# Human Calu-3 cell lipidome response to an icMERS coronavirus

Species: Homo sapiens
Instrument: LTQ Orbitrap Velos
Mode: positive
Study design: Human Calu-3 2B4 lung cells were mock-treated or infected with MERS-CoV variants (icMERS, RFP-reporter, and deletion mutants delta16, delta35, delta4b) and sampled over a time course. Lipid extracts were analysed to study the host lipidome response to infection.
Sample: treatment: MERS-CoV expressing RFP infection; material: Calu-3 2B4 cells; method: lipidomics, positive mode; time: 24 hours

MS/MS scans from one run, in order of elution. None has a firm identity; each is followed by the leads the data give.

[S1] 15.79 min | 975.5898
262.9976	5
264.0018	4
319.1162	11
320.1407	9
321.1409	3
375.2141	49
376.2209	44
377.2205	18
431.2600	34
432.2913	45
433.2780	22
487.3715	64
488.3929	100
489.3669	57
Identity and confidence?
Best ion formula, uncertain: C58H87O8P2+. What was isolated is the M+2 isotope of that ion.

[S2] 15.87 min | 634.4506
121.0645	22	C8H9O+
131.0702	6	C6H11O3+
133.0857	100	C6H13O3+
147.0803	15	C10H11O+
149.0960	6	C10H13O+
163.1117	5	C11H15O+
165.0907	30	C10H13O2+
167.1064	3
175.0965	3
177.1119	26	C8H17O4+
191.1062	4	C12H15O2+
193.1216	3
209.1168	12	C12H17O3+
221.1379	4
247.2053	57	C17H27O+
273.2211	8	C19H29O+
291.2315	83	C19H31O2+
335.2577	6	C21H35O3+
What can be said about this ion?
[M+NH4]+ of C33H60O10; best candidate, uncertain: Nonoxynol-9, CCCCCCCCCc1ccc(OCCOCCOCCOCCOCCOCCOCCOCCOCCO)cc1. Likely class: Phenol ethers. (p = 0.52).
Ranked candidates for C33H60O10 [M+NH4]+: 0.52 Nonoxynol-9, CCCCCCCCCc1ccc(OCCOCCOCCOCCOCCOCCOCCOCCOCCO)cc1; 0.07 CCC(C)CCC(CC)c1ccc(OCCOCCOCCOCCOCCOCCOCCOCCOCCO)cc1; 0.06 CCC(C)CC(C)(CC)c1ccc(OCCOCCOCCOCCOCCOCCOCCOCCOCCO)cc1; 0.05 CCCCCCC(C)(C)c1ccc(OCCOCCOCCOCCOCCOCCOCCOCCOCCO)cc1; 0.30 not listed

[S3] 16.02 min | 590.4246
121.0645	29	C8H9O+
131.0699	5	C6H11O3+
133.0856	100
147.0802	15	C10H11O+
149.0959	7	C10H13O+
163.1117	4
165.0906	35	C10H13O2+
167.1061	3
177.1117	24
191.1060	5	C12H15O2+
209.1167	14	C12H17O3+
221.1382	3
247.2050	60	C17H27O+
273.2204	7	C19H29O+
291.2312	92	C19H31O2+
335.2567	4
447.2559	4
531.2473	8
Annotation?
[M+NH4]+ of C31H56O9; a weak lead is CCCCCCCCCc1ccc(OCCOCCOCCOCCOCCOCCOCCOCCO)cc1 or something close to it. Likely class: Phenol ethers. (p = 0.52).
Ranked candidates for C31H56O9 [M+NH4]+: 0.40 CCCCCCCCCc1ccc(OCCOCCOCCOCCOCCOCCOCCOCCO)cc1; 0.08 CCCCCCC(C)(C)c1ccc(OCCOCCOCCOCCOCCOCCOCCOCCO)cc1; 0.04 CCCCC(CCCC)c1ccc(OCCOCCOCCOCCOCCOCCOCCOCCO)cc1; 0.04 CCC(C)CCC(CC)c1ccc(OCCOCCOCCOCCOCCOCCOCCOCCO)cc1; 0.44 not listed

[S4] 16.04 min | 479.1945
117.0097	48
127.0152	44	C2H8O4P+
147.0203	39	C5H8O3P+
159.0204	5	C6H8O3P+
165.0307	6	C5H10O4P+
179.0465	27	C6H12O4P+
195.0414	10	C6H12O5P+
206.9813	4	C2H9O7P2+
209.0569	22	C7H14O5P+
211.0517	9	C10H12O3P+
227.0677	12
243.0177	27	C6H13O6P2+
267.1142	3
273.0282	100	C7H15O7P2+
323.1764	10	C18H28O3P+
338.2763	5
353.1872	19	C19H30O4P+
479.1930	17	C21H37O8P2+ precursor
What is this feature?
Ion C21H37O8P2+, likely [M+H]+ of C21H36O8P2; structure open. (p = 0.81).
Ranked candidates for C21H36O8P2 [M+H]+: 0.13 COP(=O)(OC)OCC1(CO)COP(Oc2ccc(C(C)(C)C)cc2C(C)(C)C)OC1 (in silico); 0.87 not listed

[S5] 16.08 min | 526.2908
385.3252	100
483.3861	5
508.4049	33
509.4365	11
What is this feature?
Composition C27H45NO7P+; not identified further. A better scan would help confirm this. Some main peaks are unassigned, so the spectrum may be mixed.

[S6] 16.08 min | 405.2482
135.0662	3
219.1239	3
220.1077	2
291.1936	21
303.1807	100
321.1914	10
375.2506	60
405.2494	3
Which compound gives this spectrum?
Tentative formulas, best first: C21H33N4O4+ 0.34.

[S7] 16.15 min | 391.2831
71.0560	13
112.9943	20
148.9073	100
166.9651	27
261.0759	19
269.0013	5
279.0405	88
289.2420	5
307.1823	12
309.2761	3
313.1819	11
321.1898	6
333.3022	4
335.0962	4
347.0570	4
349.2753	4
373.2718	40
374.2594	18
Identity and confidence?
Best ion formula, uncertain: C24H39O4+. Some main peaks are unassigned, so the spectrum may be mixed.

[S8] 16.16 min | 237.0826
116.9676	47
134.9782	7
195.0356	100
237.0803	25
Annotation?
Likely calcium adduct ion: CaC8H21O3S+. (p = 0.93)

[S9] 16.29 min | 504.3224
119.0856	2
319.1085	6	C17H20O4P+
361.2724	5
362.2754	3
363.2792	19
375.1712	100	C21H28O4P+
431.2331	61	C25H36O4P+ (C4H11N lost)
445.2296	4
487.2948	17	C29H44O4P+ (NH3 lost)
Annotation?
Best ion formula, uncertain: C29H47NO4P+. (p = 0.59).
Ranked candidates for C29H43O4P [M+NH4]+: 0.47 CC(C)(C)c1cc2c(c(C(C)(C)C)c1)OP(=O)(O)Oc1c(cc(C(C)(C)C)cc1C(C)(C)C)C2; 0.53 not listed

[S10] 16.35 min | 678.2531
121.0646	7	C8H9O+
133.0857	28	C6H13O3+
149.0230	67	C8H5O3+
165.0906	7	C10H13O2+
193.0494	37	C10H9O4+
199.0750	23	C13H11O2+
217.0854	15	C13H13O3+
235.0961	19	C13H15O4+
247.2052	15	C17H27O+
261.1115	6	C15H17O4+
291.2316	24	C19H31O2+
341.0641	16	C18H13O7+
359.0752	8	C18H15O8+
383.1109	8	C21H19O7+
401.1228	12	C21H21O8+
427.1381	14	C23H23O8+
575.1541	26	C31H27O11+
661.2267	100	C36H37O12+ (NH3 lost)
What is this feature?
Ion C36H40NO12+, likely [M+NH4]+ of C36H36O12; structure open. (p = 0.71).
Ranked candidates for C36H36O12 [M+NH4]+: 0.06 CC1(C)COC(=O)c2ccc(cc2)C(=O)OCCOC(=O)c2ccc(cc2)C(=O)OCC(C)(C)COC(=O)c2ccc(cc2)C(=O)OC1 (in silico); 0.05 CC1(C)COC(=O)c2cccc(c2)C(=O)OCCOC(=O)c2cccc(c2)C(=O)OCC(C)(C)COC(=O)c2cccc(c2)C(=O)OC1 (in silico); 0.89 not listed

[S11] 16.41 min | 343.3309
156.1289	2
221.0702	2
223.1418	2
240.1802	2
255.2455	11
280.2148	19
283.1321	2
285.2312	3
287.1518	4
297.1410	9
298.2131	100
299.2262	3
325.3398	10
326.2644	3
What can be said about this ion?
Best ion formula, uncertain: C20H43N2O2+. A better scan would help confirm this. Some main peaks are unassigned, so the spectrum may be mixed.

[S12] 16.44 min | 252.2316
95.0851	11	C7H11+
109.1007	9	C8H13+
114.0911	5	C6H12NO+
121.1009	6	C9H13+
123.1164	8	C9H15+
128.1066	6	C7H14NO+
133.1010	4	C10H13+
135.1167	7	C10H15+
137.1321	9	C10H17+
142.1223	5	C8H16NO+
147.1164	6
151.1479	7	C11H19+
156.1380	6	C9H18NO+ (C7H12 lost)
161.1322	6
193.1948	4	C14H25+ (C2H5NO lost)
217.1948	52	C16H25+ (H2O + NH3 lost)
235.2052	62	C16H27O+ (NH3 lost)
252.2316	100	C16H30NO+ precursor
What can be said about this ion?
Ion C16H30NO+, likely [M+H]+ of C16H29NO; structure open. Likely class: Fatty Acyls. (p = 0.85)

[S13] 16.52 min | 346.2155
131.0354	71
192.1936	4
193.0202	3
206.1873	3
207.1896	5
216.2409	6
219.1722	4
233.1080	28
245.2143	6
287.0728	4
288.7365	3
290.0056	3
301.2495	6
311.1801	100	C24H23+ (H2O + NH3 lost)
318.2477	3
328.2779	21
329.3096	15
330.3464	3
Annotation?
Best ion formula, uncertain: C24H28NO+. A better scan would help confirm this. (p = 0.81)

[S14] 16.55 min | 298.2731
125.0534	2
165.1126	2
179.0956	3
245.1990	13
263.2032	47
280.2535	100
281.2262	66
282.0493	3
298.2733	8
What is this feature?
Composition C18H36NO2+; not identified further. A better scan would help confirm this. Some main peaks are unassigned, so the spectrum may be mixed.

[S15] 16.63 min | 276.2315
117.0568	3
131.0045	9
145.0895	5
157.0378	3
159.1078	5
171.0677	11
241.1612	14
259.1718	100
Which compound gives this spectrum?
Composition C18H30NO+; not identified further. A better scan would help confirm this. Some main peaks are unassigned, so the spectrum may be mixed.

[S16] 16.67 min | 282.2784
95.0851	8	C7H11+
97.1008	12	C7H13+
100.0753	6	C5H10NO+
109.1008	8	C8H13+
111.1165	9	C8H15+
114.0910	10	C6H12NO+
121.1009	7	C9H13+
128.1067	9	C7H14NO+
135.1167	10	C10H15+
139.1115	5	C9H15O+
142.1225	6	C8H16NO+
149.1323	10	C11H17+
156.1381	5	C9H18NO+
163.1478	6
177.1637	5
247.2420	34	C18H31+ (H2O + NH3 lost)
265.2526	29	C18H33O+ (NH3 lost)
282.2789	100	C18H36NO+ precursor
Identity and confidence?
Tentatively the lipid FA 18:1 amide (C18H35NO, [M+H]+). (p = 0.61)

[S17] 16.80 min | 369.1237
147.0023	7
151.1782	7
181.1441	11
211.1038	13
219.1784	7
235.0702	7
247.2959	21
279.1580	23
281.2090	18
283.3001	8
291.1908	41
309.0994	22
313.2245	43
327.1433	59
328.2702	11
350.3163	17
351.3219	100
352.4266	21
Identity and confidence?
Best ion formula, uncertain: C21H22O4P+. A better scan would help confirm this.

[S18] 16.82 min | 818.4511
101.0594	11	C5H9O2+
111.0437	37	C6H7O2+
129.0542	34	C6H9O3+
183.1014	40	C10H15O3+
201.1118	100	C10H17O4+
228.1349	27
255.1588	18	C14H23O4+
273.1708	4
311.1476	6	C16H23O6+
328.1875	33	C17H28O6+•
329.1588	15	C16H25O7+
383.2068	11	C20H31O7+
401.2158	50	C20H33O8+
428.2360	6	C32H30N+
511.2531	5	C26H39O10+
529.2615	7	C26H41O11+
591.9608	3
601.3174	9
Identity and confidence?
[M+NH4]+ of C40H64O16; best candidate, uncertain: O=C1CCCCC(=O)OCCCCOC(=O)CCCCC(=O)OCCCCOC(=O)CCCCC(=O)OCCCCOC(=O)CCCCC(=O)OCCCCO1. (p = 0.59).
Ranked candidates for C40H64O16 [M+NH4]+: 0.59 O=C1CCCCC(=O)OCCCCOC(=O)CCCCC(=O)OCCCCOC(=O)CCCCC(=O)OCCCCOC(=O)CCCCC(=O)OCCCCO1; 0.41 not listed

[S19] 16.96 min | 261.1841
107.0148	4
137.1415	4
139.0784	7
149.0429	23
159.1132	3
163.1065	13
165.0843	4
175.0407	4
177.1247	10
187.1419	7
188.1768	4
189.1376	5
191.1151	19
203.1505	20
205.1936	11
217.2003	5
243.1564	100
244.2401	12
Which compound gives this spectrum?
Composition C17H25O2+; not identified further. A better scan would help confirm this. Some main peaks are unassigned, so the spectrum may be mixed.

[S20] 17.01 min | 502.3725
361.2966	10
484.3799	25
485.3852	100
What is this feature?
Composition C27H52NO7+; not identified further. A better scan would help confirm this. Some main peaks are unassigned, so the spectrum may be mixed.

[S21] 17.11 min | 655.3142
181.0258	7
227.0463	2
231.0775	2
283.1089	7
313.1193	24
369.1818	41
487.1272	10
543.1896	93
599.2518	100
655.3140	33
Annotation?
Losses from the precursor: C4H8 to 599.2518. Tentative formulas, best first: C40H44N2NaO5+ 0.19.

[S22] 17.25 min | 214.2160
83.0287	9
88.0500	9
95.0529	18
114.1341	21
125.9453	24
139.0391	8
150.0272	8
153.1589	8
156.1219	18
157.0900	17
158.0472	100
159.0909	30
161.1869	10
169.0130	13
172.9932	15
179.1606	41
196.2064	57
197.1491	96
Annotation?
Best ion formula, uncertain: C13H28NO+.

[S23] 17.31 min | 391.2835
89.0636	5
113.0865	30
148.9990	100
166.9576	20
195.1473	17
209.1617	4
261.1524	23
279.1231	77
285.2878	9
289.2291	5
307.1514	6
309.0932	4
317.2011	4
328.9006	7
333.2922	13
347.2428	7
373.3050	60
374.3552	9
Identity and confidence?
Best ion formula, uncertain: C24H39O4+. A better scan would help confirm this. Some main peaks are unassigned, so the spectrum may be mixed.

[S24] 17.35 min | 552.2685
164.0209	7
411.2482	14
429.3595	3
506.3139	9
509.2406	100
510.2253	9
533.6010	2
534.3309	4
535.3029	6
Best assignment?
Composition C26H44NNaO8P+; not identified further. A better scan would help confirm this. Some main peaks are unassigned, so the spectrum may be mixed.

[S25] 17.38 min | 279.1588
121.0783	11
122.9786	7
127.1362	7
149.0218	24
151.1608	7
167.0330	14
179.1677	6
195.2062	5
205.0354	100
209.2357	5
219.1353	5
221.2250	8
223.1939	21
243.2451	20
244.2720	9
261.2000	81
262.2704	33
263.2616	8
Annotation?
Composition C16H23O4+; not identified further. A better scan would help confirm this. Some main peaks are unassigned, so the spectrum may be mixed.
